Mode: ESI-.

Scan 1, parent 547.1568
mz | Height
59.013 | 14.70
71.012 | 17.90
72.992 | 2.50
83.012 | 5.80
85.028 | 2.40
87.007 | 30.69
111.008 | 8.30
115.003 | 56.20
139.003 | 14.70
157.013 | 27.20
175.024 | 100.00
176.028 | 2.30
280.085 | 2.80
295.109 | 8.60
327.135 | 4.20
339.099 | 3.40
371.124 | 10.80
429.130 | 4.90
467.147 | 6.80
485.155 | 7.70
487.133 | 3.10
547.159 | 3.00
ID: Neutral losses: C6H8O6 to 371.124. Formula candidates: C17H33N4O12P2- 0.18. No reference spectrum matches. CE 27.5.

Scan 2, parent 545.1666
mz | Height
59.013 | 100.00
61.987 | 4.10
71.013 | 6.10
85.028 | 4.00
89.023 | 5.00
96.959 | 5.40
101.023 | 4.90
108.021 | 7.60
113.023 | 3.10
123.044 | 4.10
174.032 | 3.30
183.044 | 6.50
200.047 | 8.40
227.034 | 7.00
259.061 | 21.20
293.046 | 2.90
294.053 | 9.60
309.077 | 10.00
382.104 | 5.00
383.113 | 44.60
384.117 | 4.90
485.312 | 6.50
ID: Ion C27H29O12-, likely [M-H]- of C27H30O12; structure open. CE 27.5.

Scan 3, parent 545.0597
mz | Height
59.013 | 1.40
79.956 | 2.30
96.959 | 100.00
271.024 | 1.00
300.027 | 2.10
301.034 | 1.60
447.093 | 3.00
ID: Likely inorganic or metal-containing ion. CE 27.5.

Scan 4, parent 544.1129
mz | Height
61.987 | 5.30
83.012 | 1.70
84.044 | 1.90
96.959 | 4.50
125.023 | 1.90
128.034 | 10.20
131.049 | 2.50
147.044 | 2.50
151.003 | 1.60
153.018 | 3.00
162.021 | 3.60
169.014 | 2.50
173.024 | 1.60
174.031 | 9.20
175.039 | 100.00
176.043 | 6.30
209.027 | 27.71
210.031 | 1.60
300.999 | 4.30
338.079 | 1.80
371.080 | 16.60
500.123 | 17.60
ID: Neutral losses: CO2 to 500.123. No formula scored well. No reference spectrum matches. CE 27.5.

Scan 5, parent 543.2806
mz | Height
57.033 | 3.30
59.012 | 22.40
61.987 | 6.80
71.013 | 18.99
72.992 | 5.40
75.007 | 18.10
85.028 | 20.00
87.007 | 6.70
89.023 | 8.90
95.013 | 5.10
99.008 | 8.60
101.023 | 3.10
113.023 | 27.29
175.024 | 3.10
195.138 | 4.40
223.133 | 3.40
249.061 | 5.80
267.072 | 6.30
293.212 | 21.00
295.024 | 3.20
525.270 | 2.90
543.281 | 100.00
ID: Ion formula probably C27H43O11-. This spectrum alone may not be enough to confirm it. CE 27.5.

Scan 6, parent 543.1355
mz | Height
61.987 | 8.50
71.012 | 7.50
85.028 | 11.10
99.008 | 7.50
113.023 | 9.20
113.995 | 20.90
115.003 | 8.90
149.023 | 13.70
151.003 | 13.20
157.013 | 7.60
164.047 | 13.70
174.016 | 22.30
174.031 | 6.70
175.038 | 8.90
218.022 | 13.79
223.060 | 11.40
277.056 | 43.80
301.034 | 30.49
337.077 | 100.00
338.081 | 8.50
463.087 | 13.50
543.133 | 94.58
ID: No formula scored well. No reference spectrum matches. CE 27.5.

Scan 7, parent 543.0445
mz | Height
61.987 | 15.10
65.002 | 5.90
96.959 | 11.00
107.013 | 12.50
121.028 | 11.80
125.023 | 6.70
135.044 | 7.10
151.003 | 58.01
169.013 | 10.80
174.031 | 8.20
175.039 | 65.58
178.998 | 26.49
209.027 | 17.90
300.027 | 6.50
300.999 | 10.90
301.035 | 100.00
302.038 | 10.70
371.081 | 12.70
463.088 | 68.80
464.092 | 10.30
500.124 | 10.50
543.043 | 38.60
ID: Ion formula C21H19O15S-; adduct and structure open. CE 27.5.

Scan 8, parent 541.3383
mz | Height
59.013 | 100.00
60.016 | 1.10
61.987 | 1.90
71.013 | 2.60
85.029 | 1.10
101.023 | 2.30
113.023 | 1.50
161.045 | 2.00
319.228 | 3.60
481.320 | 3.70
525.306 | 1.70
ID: Ion formula probably C29H49O9-. CE 27.5.

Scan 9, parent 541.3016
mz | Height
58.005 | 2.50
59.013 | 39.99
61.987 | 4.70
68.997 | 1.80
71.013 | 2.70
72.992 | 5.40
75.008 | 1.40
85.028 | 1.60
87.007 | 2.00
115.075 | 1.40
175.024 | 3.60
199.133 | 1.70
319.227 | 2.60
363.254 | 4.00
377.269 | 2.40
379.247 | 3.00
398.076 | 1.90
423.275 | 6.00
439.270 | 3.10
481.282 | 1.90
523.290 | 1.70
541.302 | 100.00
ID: Ion formula probably C28H45O10-. CE 27.5.

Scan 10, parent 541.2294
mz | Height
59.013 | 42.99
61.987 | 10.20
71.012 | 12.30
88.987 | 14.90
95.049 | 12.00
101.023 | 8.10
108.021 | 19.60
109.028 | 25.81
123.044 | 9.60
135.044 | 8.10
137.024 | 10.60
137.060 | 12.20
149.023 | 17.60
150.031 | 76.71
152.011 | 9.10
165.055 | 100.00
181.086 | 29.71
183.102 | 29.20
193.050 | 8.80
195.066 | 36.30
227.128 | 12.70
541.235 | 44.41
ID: Fragments with one fitting formula: 150.031 C6H4N3O2-, 108.021 C4H2N3O-. No formula scored well. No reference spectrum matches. CE 27.5.

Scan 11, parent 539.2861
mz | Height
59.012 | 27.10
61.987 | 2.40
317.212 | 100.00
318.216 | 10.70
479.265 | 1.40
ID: Ion C28H43O10-, likely [M+CH3COO]- of C26H40O8; structure open. CE 27.5.
Peak formulas, by exact mass: 317.212 = C20H29O3-

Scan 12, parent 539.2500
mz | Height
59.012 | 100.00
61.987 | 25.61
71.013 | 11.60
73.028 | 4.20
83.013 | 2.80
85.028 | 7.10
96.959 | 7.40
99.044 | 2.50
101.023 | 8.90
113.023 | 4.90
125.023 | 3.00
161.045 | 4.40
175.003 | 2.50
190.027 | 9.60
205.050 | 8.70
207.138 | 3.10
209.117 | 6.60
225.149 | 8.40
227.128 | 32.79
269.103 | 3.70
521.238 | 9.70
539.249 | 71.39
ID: Ion formula probably C27H39O11-. CE 27.5.

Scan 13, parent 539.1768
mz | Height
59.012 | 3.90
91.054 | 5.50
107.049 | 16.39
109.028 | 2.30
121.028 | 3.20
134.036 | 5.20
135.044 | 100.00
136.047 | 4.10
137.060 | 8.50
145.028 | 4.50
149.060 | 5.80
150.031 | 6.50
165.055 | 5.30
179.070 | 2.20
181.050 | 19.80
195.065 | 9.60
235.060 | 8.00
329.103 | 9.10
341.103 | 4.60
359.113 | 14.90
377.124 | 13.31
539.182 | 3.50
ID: Neutral losses: C6H10O5 to 377.124, C6H12O6 to 359.113. Fragments with one fitting formula: 150.031 C6H4N3O2-. No formula scored well. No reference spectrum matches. CE 27.5.

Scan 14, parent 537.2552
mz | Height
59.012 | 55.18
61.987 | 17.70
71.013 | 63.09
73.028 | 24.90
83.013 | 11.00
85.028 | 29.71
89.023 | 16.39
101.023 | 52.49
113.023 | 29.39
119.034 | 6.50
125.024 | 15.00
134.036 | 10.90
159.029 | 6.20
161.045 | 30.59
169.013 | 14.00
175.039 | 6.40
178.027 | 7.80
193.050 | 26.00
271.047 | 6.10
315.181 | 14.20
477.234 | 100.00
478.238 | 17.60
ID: Ion formula probably C24H41O13-. This spectrum alone may not be enough to confirm it. CE 27.5.

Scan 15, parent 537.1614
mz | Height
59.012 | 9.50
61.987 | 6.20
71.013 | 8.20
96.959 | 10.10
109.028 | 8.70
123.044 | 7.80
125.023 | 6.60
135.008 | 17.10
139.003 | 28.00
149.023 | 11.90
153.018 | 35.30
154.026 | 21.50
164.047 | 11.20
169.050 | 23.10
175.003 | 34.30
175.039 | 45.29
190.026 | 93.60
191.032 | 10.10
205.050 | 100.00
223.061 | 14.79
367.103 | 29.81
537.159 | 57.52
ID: No formula scored well. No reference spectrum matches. CE 27.5.

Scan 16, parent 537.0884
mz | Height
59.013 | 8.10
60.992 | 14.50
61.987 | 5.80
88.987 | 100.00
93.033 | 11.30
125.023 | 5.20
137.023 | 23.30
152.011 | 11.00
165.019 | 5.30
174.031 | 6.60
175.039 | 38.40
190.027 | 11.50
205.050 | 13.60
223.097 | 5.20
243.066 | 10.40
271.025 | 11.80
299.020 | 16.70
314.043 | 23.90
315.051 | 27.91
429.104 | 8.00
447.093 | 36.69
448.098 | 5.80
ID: Ion formula C23H21O15-; adduct and structure open. CE 27.5.

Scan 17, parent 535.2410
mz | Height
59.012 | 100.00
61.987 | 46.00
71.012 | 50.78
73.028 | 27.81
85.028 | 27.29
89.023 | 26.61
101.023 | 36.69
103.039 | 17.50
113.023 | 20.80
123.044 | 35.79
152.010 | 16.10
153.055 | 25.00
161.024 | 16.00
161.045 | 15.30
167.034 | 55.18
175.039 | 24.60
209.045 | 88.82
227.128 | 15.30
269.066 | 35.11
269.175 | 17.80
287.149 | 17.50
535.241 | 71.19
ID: Formula candidates: C25H35N4O9- 0.12. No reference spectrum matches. CE 27.5.

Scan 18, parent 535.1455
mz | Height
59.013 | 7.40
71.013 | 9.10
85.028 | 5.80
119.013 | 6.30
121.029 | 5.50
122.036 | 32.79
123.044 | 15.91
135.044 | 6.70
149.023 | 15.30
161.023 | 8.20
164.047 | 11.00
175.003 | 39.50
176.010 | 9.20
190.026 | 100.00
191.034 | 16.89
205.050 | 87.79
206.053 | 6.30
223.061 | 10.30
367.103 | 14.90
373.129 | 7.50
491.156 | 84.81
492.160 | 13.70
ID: Neutral losses: CO2 to 491.156. Fragments with one fitting formula: 122.036 C5H4N3O-. No formula scored well. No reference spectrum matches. CE 27.5.

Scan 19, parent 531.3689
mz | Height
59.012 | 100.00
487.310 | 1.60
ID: Ion C32H51O6-, likely [M-H]- of C32H52O6; structure open. CE 27.5.

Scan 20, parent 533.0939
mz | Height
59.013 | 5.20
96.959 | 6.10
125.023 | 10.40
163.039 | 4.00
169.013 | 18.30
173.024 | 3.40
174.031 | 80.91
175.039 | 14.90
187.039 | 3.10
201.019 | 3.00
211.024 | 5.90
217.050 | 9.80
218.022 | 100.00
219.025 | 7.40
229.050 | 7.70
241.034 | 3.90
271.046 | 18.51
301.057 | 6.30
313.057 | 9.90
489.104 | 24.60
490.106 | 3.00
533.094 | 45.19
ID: Ion formula probably C24H21O14-. CE 27.5.
Peak formulas, by exact mass: 174.031 = C10H6O3-•; 211.024 = C9H7O6-; 217.050 = C12H9O4-; 218.022 = C11H6O5-•; 229.050 = C13H9O4-; 271.046 = C11H11O8-; 301.057 = C12H13O9-; 313.057 = C13H13O9-; 489.104 = C23H21O12- (CO2 lost); 533.094 = C24H21O14- (precursor)

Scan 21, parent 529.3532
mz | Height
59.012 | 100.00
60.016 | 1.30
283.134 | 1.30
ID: Ion formula C32H49O6-; adduct and structure open. CE 27.5.

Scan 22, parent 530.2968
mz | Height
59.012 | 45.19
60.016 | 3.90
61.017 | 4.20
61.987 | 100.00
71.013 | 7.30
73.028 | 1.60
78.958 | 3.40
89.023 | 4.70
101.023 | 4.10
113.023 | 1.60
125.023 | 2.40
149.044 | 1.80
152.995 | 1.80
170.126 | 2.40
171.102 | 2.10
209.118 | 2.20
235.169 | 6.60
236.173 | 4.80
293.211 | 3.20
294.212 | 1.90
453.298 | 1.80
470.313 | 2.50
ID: Ion formula probably C26H44NO10-. CE 27.5.

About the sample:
Study organism: Carya illinoinensis
Mass spectrometer: Q Exactive
Data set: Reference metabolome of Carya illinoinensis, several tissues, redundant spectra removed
